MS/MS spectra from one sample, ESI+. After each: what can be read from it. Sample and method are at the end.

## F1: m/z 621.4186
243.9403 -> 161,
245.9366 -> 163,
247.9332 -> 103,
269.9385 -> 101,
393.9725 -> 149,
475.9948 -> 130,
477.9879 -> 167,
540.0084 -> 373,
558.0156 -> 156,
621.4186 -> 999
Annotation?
The ion is C30H62NaO11+. This ion alone may not settle the call. Some main peaks are unassigned, so the spectrum may be mixed. RT = 292 s

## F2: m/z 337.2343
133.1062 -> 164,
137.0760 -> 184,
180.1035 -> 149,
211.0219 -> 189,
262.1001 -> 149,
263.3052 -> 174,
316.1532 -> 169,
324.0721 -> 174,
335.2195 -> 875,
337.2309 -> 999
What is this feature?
Tentative composition C18H34NaO4+. This ion alone may not settle the call. RT = 293 s

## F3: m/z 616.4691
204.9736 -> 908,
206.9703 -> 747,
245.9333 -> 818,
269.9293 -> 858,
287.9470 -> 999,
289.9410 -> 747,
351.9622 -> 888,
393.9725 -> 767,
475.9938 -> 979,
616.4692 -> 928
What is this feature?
Tentative composition C30H66NO11+. A better scan would help confirm this. Some main peaks are unassigned, so the spectrum may be mixed. RT = 292 s

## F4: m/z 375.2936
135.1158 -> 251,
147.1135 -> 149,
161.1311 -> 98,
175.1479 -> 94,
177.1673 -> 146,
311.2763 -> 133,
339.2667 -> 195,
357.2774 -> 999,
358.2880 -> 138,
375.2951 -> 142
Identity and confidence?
Neutral losses: CH2O2 + H2O to 311.2763. RT = 295 s

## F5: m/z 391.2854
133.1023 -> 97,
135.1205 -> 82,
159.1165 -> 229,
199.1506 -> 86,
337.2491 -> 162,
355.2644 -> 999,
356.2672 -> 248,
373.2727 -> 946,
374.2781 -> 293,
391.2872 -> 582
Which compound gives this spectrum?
Tentatively cholic acid, CC(CCC(=O)O)C1CCC2C3C(O)CC4CC(O)CCC4(C)C3CC(O)C12C or a related isomer (C24H40O5, [M+H-H2O]+). Likely class: Steroids and steroid derivatives. RT = 289 s.
Assigned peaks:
  133.1023 C10H13+
  159.1165 C12H15+
  355.2644 C24H35O2+ (2 H2O lost)
  373.2727 C24H37O3+ (H2O lost)
  391.2872 C24H39O4+ precursor
Structure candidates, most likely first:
  0.06 3beta-Hydroxy-11-oxo-5beta-cholan-24-oic Acid, CC(CCC(=O)O)C1CCC2C3CCC4CC(O)CCC4(C)C3C(=O)CC12C as [M+H]+
  0.04 cholic acid, CC(CCC(=O)O)C1CCC2C3C(O)CC4CC(O)CCC4(C)C3CC(O)C12C as [M+H-H2O]+
  0.04 3a,7k-chenodeoxy-cholic-acid, CC(CCC(=O)O)C1CCC2C3C(=O)CC4CC(O)CCC4(C)C3CCC12C as [M+H]+
  0.86 none of these

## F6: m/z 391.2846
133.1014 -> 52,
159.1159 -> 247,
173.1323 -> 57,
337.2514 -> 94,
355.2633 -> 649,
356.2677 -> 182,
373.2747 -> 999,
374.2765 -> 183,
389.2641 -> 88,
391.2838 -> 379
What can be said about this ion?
Tentatively cholic acid, CC(CCC(=O)O)C1CCC2C3C(O)CC4CC(O)CCC4(C)C3CC(O)C12C or a related isomer (C24H40O5, [M+H-H2O]+). Likely class: Steroids and steroid derivatives. RT = 288 s.
Assigned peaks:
  133.1014 C10H13+
  173.1323 C13H17+
  337.2514 C24H33O+ (3 H2O lost)
  355.2633 C24H35O2+ (2 H2O lost)
  373.2747 C24H37O3+ (H2O lost)
  391.2838 C24H39O4+ precursor
Structure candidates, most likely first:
  0.06 3beta-Hydroxy-11-oxo-5beta-cholan-24-oic Acid, CC(CCC(=O)O)C1CCC2C3CCC4CC(O)CCC4(C)C3C(=O)CC12C as [M+H]+
  0.04 cholic acid, CC(CCC(=O)O)C1CCC2C3C(O)CC4CC(O)CCC4(C)C3CC(O)C12C as [M+H-H2O]+
  0.04 3a,7k-chenodeoxy-cholic-acid, CC(CCC(=O)O)C1CCC2C3C(=O)CC4CC(O)CCC4(C)C3CCC12C as [M+H]+
  0.86 none of these

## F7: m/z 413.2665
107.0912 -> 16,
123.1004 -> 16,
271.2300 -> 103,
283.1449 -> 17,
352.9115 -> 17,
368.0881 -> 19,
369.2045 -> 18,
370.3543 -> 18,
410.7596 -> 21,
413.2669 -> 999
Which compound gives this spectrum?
Tentative composition C24H38NaO4+. A better scan would help confirm this. RT = 298 s

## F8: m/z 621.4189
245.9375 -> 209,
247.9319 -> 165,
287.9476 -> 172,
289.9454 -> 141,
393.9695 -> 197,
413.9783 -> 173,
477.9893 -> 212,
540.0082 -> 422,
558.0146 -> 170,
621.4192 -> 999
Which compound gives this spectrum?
The ion is C30H62NaO11+. This ion alone may not settle the call. Some main peaks are unassigned, so the spectrum may be mixed. RT = 293 s

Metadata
Species: Homo sapiens
Mass spectrometer: impact
Clinical group: healthy
Extract: ethanol-water (9:1)
Material: feces
Method: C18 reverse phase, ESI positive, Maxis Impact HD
Time: day 24
Study: Malawi Legume Study
Keywords: Stool, metabolomics
MassIVE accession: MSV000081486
